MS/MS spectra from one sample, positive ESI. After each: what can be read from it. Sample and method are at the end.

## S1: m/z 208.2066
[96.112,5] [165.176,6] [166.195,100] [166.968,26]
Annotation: Ion formula probably C14H26N+. Much of the strong signal is not assigned to this ion. RT = 32.2 min

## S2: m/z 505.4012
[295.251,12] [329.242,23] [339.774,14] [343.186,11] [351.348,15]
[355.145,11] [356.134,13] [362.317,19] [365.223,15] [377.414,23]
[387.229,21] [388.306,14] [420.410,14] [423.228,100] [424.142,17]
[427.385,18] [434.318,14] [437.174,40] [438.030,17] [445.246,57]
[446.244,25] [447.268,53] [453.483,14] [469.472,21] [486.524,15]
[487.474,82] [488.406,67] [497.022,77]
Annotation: Ion formula probably C30H53N2O4+. A better scan would help confirm this. Much of the strong signal is not assigned to this ion. RT = 31.7 min

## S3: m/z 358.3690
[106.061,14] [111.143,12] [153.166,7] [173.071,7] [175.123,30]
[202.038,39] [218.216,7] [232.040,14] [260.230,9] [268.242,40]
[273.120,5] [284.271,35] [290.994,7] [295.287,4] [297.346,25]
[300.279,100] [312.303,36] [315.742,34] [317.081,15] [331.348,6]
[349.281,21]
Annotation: Ion formula probably C22H48NO2+. Much of the strong signal is not assigned to this ion. RT = 33.4 min

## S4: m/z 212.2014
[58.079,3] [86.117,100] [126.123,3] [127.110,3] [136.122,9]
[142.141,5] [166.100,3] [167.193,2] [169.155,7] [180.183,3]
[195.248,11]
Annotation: Ion formula probably C13H26NO+. Much of the strong signal is not assigned to this ion. RT = 30.8 min

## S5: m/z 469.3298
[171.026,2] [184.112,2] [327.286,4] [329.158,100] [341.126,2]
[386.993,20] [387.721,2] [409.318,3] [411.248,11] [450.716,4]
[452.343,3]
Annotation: Ion formula probably C28H46NaO4+. A better scan would help confirm this. Much of the strong signal is not assigned to this ion. RT = 32.3 min

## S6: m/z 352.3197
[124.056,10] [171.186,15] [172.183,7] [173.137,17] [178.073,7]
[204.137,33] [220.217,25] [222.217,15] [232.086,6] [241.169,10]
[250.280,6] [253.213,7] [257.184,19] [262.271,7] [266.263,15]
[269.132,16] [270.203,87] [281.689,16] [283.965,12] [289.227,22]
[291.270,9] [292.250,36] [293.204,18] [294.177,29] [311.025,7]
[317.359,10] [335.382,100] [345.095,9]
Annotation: Ion formula probably C20H43NNaO2+. This ion alone may not settle the call. Much of the strong signal is not assigned to this ion. RT = 32.6 min

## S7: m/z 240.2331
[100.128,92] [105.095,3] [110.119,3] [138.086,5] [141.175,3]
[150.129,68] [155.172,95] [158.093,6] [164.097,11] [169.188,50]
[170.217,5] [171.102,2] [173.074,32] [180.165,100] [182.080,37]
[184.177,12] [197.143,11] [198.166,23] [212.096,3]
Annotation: Ion formula probably C15H30NO+. A better scan would help confirm this. Much of the strong signal is not assigned to this ion. RT = 33.3 min

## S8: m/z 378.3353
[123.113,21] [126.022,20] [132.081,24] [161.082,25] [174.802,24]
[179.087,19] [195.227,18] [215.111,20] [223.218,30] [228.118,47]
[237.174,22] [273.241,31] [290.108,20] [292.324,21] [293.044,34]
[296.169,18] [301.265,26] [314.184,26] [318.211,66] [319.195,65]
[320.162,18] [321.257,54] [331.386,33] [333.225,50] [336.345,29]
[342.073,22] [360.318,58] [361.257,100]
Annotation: Composition C22H45NNaO2+; not identified further. This ion alone may not settle the call. Much of the strong signal is not assigned to this ion. RT = 31.2 min

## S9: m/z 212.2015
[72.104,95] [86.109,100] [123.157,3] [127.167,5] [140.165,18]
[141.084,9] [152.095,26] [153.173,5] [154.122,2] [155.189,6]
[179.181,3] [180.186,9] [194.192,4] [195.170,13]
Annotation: Composition C13H26NO+; not identified further. Much of the strong signal is not assigned to this ion. RT = 32.7 min

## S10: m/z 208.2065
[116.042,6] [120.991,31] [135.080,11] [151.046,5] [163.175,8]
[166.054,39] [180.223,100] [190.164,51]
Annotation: Ion formula probably C14H26N+. Much of the strong signal is not assigned to this ion. RT = 32.6 min

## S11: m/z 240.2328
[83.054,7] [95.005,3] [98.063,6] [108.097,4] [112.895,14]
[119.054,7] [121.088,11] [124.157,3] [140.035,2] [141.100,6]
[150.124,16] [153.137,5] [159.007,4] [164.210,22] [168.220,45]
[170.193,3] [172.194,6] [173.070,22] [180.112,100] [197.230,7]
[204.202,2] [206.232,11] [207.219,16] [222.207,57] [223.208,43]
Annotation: Ion formula probably C15H30NO+. A better scan would help confirm this. Much of the strong signal is not assigned to this ion. RT = 31.5 min

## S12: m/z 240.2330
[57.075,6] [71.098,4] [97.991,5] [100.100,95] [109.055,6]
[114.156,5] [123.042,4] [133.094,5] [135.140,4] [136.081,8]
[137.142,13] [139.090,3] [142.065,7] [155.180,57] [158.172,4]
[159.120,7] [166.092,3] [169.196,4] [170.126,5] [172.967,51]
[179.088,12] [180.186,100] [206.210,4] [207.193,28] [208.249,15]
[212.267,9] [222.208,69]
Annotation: Ion formula probably C15H30NO+. A better scan would help confirm this. Much of the strong signal is not assigned to this ion. RT = 31.9 min

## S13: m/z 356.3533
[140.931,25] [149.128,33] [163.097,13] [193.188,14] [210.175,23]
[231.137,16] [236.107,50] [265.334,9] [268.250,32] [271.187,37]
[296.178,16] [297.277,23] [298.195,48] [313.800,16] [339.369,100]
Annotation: Ion formula probably C22H46NO2+. Much of the strong signal is not assigned to this ion. RT = 31.8 min

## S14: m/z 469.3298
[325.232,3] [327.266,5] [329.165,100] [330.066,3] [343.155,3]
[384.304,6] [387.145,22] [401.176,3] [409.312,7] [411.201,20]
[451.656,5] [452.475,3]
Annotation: Ion formula probably C28H46NaO4+. A better scan would help confirm this. Much of the strong signal is not assigned to this ion. RT = 31.7 min

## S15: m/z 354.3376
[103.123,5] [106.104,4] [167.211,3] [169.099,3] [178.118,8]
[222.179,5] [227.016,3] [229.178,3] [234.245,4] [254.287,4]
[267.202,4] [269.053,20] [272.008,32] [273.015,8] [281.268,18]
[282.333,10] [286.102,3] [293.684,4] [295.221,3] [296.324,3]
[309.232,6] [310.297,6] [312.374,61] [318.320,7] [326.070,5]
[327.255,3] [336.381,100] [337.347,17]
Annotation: Ion formula probably C22H44NO2+. Much of the strong signal is not assigned to this ion. RT = 33.9 min

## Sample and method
Organism: Homo sapiens
Acquired on: LTQ Orbitrap Velos
Sample metadata: treatment: GFP plasmid; strain: HEK293T; material: cells; time: 48 h
Data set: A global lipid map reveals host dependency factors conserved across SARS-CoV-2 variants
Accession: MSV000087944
